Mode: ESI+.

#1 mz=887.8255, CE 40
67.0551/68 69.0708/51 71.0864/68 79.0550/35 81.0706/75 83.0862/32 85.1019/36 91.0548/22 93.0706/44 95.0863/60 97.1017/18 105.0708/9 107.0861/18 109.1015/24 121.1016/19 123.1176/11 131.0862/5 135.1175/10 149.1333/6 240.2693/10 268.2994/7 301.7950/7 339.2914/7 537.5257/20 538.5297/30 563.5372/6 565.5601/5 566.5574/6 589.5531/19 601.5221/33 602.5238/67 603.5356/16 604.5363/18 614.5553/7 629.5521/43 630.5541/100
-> Best ion formula, uncertain: C57H108NO5+. What was isolated is the M+1 isotope of that ion. Eluted at 11.5 min.

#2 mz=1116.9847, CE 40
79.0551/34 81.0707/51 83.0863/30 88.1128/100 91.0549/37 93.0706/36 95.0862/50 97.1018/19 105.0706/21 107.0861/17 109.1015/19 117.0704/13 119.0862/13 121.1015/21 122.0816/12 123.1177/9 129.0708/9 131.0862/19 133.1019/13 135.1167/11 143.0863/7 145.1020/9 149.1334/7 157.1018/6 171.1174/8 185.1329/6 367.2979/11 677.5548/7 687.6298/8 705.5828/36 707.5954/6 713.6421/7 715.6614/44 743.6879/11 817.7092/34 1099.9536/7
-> Low-mass fragments fit 171.1174 C13H15+, 157.1018 C12H13+, 149.1334 C11H17+, 145.1020 C11H13+, 143.0863 C11H11+, 133.1019 C10H13+, 131.0862 C10H11+, 129.0708 C10H9+, 123.1177 C9H15+, 122.0816 C4H12NO3+, 121.1015 C9H13+, 119.0862 C9H11+, 117.0704 C9H9+, 109.1015 C8H13+, 107.0861 C8H11+, 105.0706 C8H9+, 97.1018 C7H13+, 95.0862 C7H11+, 93.0706 C7H9+, 91.0549 C7H7+, 88.1128 C5H14N+, 83.0863 C6H11+, 81.0707 C6H9+, 79.0551 C6H7+. Eluted at 12.0 min.

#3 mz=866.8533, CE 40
65.9522/3 65.9560/3 67.0551/6 [C5H7+] 69.0708/5 [C5H9+] 71.0864/80 [C5H11+] 81.0709/7 [C6H9+] 83.0863/4 [C6H11+] 85.1019/48 [C6H13+] 95.0862/10 [C7H11+] 97.1022/3 99.1181/3 109.1020/5 [C8H13+] 537.5260/17 [C35H69O3+] 551.5049/4 565.5571/36 [C37H73O3+] 579.5358/14 593.5880/100 607.5670/6 621.6187/3
-> Best ion formula, uncertain: C55H112NO5+. Eluted at 12.0 min.

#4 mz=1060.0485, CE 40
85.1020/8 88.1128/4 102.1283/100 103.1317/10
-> Low-mass fragments fit 102.1283 C6H16N+, 85.1020 C6H13+. Eluted at 12.2 min.

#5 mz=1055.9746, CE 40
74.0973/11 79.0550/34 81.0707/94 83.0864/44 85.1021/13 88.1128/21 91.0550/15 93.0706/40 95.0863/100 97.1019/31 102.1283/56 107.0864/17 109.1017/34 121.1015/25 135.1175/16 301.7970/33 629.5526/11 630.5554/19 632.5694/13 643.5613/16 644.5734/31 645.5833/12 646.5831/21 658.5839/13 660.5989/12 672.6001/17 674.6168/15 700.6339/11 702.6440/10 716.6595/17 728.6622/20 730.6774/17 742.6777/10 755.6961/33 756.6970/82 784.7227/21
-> Low-mass fragments fit 135.1175 C10H15+, 121.1015 C9H13+, 109.1017 C8H13+, 107.0864 C8H11+, 102.1283 C6H16N+, 97.1019 C7H13+, 95.0863 C7H11+, 93.0706 C7H9+, 91.0550 C7H7+, 88.1128 C5H14N+, 85.1021 C6H13+, 83.0864 C6H11+, 81.0707 C6H9+, 79.0550 C6H7+, 74.0973 C4H12N+. Eluted at 12.1 min.

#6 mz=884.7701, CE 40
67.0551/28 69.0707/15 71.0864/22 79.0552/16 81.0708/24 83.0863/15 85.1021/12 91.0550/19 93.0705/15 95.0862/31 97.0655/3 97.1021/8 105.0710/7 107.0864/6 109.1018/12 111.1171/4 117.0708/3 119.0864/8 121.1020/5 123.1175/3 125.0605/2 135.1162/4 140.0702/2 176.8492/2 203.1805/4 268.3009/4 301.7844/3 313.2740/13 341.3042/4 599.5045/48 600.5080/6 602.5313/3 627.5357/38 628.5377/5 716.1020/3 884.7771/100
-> Low-mass fragments fit 123.1175 C9H15+, 121.1020 C9H13+, 119.0864 C9H11+, 117.0708 C9H9+, 111.1171 C8H15+, 109.1018 C8H13+, 107.0864 C8H11+, 105.0710 C8H9+, 97.1021 C7H13+, 97.0655 C6H9O+, 95.0862 C7H11+, 93.0705 C7H9+, 91.0550 C7H7+, 85.1021 C6H13+, 83.0863 C6H11+, 81.0708 C6H9+, 79.0552 C6H7+, 71.0864 C5H11+, 69.0707 C5H9+, 67.0551 C5H7+. Eluted at 11.4 min.

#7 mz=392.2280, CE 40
69.0344/11 [C4H5O+] 113.0602/100 [C6H9O2+] 149.0236/3
-> [M+NH4]+ of C18H30O8; a weak lead is C=C(C)C(=O)OCCOCCOCCOCCOCCOC(=O)C(=C)C or something close to it. Eluted at 11.4 min.
Possible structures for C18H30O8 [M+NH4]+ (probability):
  C=C(C)C(=O)OCCOCCOCCOCCOCCOC(=O)C(=C)C (0.37)
  none of these (0.63)

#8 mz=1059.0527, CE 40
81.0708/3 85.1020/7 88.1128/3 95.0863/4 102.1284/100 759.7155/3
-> Low-mass fragments fit 102.1284 C6H16N+, 85.1020 C6H13+. Eluted at 12.2 min.

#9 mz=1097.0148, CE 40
79.0550/26 [C6H7+] 81.0707/77 [C6H9+] 83.0863/33 [C6H11+] 85.1021/7 [C6H13+] 88.1129/61 [C5H14N+] 91.0550/9 [C7H7+] 93.0706/22 [C7H9+] 95.0862/68 [C7H11+] 97.1019/25 [C7H13+] 102.1285/12 [C6H16N+] 105.0708/4 [C8H9+] 107.0859/12 [C8H11+] 109.1017/30 [C8H13+] 111.1172/7 [C8H15+] 121.1016/20 [C9H13+] 123.1173/9 [C9H15+] 135.1170/15 [C10H15+] 137.1332/3 149.1324/5 265.2502/5 301.7740/4 375.3640/3 377.3775/4 657.5793/5 659.5968/7 [C41H80NaO4+] 682.5873/4 685.6140/76 [C43H82NaO4+] 687.6300/100 [C43H84NaO4+] 713.6454/57 [C45H86NaO4+] 715.6613/39 [C45H88NaO4+] 741.6756/4 [C47H90NaO4+] 743.6859/4 797.7386/64 [C51H98NaO4+] 823.7484/5 825.7708/33 [C53H102NaO4+] 1079.9861/3
-> Best ion formula, uncertain: C69H135NNaO6+. This ion alone may not settle the call. Eluted at 12.2 min.

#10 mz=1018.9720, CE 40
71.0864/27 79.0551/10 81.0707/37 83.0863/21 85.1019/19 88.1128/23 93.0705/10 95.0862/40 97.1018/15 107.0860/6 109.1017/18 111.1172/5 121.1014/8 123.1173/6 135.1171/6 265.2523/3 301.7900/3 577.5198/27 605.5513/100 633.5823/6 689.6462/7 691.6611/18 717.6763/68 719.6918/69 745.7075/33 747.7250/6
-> Composition C65H128NO6+; not identified further. Eluted at 12.2 min.

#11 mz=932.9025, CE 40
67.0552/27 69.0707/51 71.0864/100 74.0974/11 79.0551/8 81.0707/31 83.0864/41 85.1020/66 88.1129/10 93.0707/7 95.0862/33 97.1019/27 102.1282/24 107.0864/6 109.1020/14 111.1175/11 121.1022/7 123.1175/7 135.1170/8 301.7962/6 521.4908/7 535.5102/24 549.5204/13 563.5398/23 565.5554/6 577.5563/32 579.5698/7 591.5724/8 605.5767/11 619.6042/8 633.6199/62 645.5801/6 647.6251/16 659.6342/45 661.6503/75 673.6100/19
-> Low-mass fragments fit 123.1175 C9H15+, 121.1022 C9H13+, 111.1175 C8H15+, 109.1020 C8H13+, 107.0864 C8H11+, 102.1282 C6H16N+, 97.1019 C7H13+, 95.0862 C7H11+, 93.0707 C7H9+, 88.1129 C5H14N+, 85.1020 C6H13+, 83.0864 C6H11+, 81.0707 C6H9+, 79.0551 C6H7+, 71.0864 C5H11+, 69.0707 C5H9+. Eluted at 12.1 min.

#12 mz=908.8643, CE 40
67.0551/47 [C5H7+] 69.0708/36 [C5H9+] 71.0864/90 [C5H11+] 79.0553/5 [C6H7+] 81.0707/60 [C6H9+] 83.0863/30 [C6H11+] 85.1020/51 [C6H13+] 88.1130/11 95.0863/79 [C7H11+] 97.1021/19 [C7H13+] 102.1286/11 109.1017/30 [C8H13+] 111.1174/9 [C8H15+] 123.1173/9 [C9H15+] 137.1332/4 [C10H17+] 237.9361/4 301.7805/5 333.3624/4 495.4399/40 523.4726/79 551.5045/15 579.5344/10 607.5673/86 610.9939/5 635.4849/7 635.5978/100 663.6290/97 691.6639/6 [C45H87O4+]
-> Composition C57H114NO6+; not identified further. Class: Glycerolipids. Eluted at 12.0 min.

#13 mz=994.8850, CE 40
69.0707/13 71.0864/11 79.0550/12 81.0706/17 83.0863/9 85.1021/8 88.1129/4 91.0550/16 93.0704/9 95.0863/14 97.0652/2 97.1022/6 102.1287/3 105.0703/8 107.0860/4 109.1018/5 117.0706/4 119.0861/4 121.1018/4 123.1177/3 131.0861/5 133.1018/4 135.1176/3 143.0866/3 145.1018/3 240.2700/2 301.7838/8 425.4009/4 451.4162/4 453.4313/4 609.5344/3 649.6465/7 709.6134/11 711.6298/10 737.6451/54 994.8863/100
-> Low-mass fragments fit 145.1018 C11H13+, 135.1176 C10H15+, 133.1018 C10H13+, 131.0861 C10H11+, 123.1177 C9H15+, 121.1018 C9H13+, 119.0861 C9H11+, 117.0706 C9H9+, 109.1018 C8H13+, 107.0860 C8H11+, 105.0703 C8H9+, 97.1022 C7H13+, 95.0863 C7H11+, 93.0704 C7H9+, 91.0550 C7H7+, 88.1129 C5H14N+, 85.1021 C6H13+, 83.0863 C6H11+, 81.0706 C6H9+, 79.0550 C6H7+, 71.0864 C5H11+, 69.0707 C5H9+. Eluted at 12.1 min.

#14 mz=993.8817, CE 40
69.0709/8 [C5H9+] 71.0864/7 [C5H11+] 79.0549/4 [C6H7+] 81.0706/9 [C6H9+] 82.0742/1 83.0862/7 [C6H11+] 85.1019/4 [C6H13+] 88.1128/6 91.0548/4 [C7H7+] 93.0703/4 [C7H9+] 95.0863/11 [C7H11+] 96.0897/1 97.1020/5 [C7H13+] 105.0704/2 [C8H9+] 107.0866/2 [C8H11+] 109.1014/4 [C8H13+] 117.0708/1 [C9H9+] 121.1020/2 [C9H13+] 123.1176/1 [C9H15+] 129.0707/1 [C10H9+] 135.1177/1 [C10H15+] 240.2720/1 301.7826/1 580.5317/2 581.5294/1 [C38H70NaO2+] 599.5026/4 689.6568/1 692.6526/2 693.6534/1 711.6275/2 718.6672/2 720.6809/1 735.6298/6 [C47H84NaO4+] 736.6342/14 737.6440/3 [C47H86NaO4+] 993.8831/100 [C63H118NaO6+ (precursor)]
-> Composition C63H118NaO6+; not identified further. Class: Glycerolipids. This ion alone may not settle the call. Eluted at 12.1 min.

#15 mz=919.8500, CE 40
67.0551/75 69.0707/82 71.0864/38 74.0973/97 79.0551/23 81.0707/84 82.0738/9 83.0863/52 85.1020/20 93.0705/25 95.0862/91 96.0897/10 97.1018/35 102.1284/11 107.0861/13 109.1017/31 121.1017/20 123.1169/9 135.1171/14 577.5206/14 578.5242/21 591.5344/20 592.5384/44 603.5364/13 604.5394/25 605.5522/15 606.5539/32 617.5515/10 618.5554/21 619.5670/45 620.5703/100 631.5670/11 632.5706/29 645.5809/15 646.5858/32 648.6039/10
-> Composition C58H112NO6+; not identified further. What was isolated is the M+1 isotope of that ion. Eluted at 11.5 min.

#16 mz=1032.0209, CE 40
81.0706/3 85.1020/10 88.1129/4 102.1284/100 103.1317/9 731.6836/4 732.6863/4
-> Low-mass fragments fit 102.1284 C6H16N+, 85.1020 C6H13+. Eluted at 12.1 min.

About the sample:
Organism: Homo sapiens
Mass spectrometer: Thermo Q Exactive HF hybrid Orbitrap
Sample: material: A549 cells; treatment: mock infection (DMEM only); strain: A549; time: 4 days
Title: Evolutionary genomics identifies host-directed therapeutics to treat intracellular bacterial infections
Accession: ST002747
